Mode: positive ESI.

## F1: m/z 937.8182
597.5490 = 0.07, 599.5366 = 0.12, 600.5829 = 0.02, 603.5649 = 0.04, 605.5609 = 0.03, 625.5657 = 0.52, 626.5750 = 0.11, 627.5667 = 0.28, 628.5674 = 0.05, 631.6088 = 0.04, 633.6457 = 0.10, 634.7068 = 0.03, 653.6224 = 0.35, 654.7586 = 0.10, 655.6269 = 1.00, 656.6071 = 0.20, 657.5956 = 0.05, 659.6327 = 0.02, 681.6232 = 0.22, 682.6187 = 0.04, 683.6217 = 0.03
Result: The ion is C59H110NaO6+. A better scan would help confirm this. RT = 29.3 min

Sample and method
Mass spectrometer: LTQ Velos ETD
Method: LC-MS/MS lipidomics positive mode
Run type: pooled QC
Study: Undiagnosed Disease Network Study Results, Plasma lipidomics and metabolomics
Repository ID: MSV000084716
